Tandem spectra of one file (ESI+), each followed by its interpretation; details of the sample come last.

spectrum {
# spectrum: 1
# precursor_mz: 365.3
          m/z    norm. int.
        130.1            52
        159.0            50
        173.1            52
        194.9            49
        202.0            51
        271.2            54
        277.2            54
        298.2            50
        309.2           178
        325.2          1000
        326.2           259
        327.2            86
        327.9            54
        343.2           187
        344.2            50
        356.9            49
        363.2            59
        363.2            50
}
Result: Ion formula probably C27H41+. This scan alone may not settle the call. It comes off at 7.7 min.

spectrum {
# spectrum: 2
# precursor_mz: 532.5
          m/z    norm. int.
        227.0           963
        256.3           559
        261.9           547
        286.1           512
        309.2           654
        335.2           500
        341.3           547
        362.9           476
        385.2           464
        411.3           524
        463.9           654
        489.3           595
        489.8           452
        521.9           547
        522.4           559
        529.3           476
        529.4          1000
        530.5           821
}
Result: Ion formula probably C34H71NNaO+. Another ion of the same compound would help confirm this. It comes off at 9.7 min.

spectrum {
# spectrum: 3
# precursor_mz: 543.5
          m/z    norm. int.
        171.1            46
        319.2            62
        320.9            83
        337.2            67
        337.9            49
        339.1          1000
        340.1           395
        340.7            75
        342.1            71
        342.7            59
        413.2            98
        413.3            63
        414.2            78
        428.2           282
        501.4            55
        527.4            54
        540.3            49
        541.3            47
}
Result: Ion formula probably C34H64NaO3+. Another ion of the same compound would help confirm this. It comes off at 10.1 min.

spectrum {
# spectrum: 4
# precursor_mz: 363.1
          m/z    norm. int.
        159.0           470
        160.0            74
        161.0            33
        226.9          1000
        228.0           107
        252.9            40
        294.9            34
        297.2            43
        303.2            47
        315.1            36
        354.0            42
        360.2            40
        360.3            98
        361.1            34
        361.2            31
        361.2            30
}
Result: Reads as inorganic or metal-containing ion. It comes off at 10.8 min.

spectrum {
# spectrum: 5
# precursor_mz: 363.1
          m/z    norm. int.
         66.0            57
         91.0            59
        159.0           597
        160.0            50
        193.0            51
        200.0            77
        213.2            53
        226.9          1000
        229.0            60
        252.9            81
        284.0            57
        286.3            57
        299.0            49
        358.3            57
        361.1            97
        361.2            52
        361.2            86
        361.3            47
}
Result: Reads as inorganic or metal-containing ion. This scan alone may not settle the call. It comes off at 10.8 min.

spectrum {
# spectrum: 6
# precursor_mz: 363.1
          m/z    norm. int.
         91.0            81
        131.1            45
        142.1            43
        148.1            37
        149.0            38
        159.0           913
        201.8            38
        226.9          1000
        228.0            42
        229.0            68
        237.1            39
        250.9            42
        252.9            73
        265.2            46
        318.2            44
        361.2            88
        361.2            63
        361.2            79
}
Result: Reads as inorganic or metal-containing ion. It comes off at 11.3 min.

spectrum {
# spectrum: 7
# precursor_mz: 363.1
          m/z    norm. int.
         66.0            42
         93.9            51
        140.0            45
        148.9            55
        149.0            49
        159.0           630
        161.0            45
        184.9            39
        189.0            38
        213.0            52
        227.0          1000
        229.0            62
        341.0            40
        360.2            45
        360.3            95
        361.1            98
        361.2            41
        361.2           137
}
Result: Reads as inorganic or metal-containing ion. It comes off at 11.3 min.

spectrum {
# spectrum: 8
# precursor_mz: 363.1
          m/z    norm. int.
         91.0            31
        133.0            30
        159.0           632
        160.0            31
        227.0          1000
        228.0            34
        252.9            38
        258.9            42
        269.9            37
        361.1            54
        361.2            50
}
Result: Reads as inorganic or metal-containing ion. It comes off at 11.9 min.

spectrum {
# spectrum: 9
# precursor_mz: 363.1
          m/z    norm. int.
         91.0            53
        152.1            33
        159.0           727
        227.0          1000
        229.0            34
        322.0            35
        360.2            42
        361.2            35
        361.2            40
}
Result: Reads as inorganic or metal-containing ion. It comes off at 12.4 min.

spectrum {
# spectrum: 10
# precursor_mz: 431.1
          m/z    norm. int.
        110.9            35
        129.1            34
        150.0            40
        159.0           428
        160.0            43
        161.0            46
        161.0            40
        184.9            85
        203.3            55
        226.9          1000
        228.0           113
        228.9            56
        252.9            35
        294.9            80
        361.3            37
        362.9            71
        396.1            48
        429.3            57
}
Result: Reads as inorganic or metal-containing ion. It comes off at 12.5 min.

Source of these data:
Organism: Cyanobacteria
MS platform: maXis
Preparation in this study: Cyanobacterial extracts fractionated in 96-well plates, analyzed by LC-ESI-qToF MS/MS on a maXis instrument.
Run details: method: LC-ESI-qToF MS/MS, maXis
Project: Cyanobacteria
Accession: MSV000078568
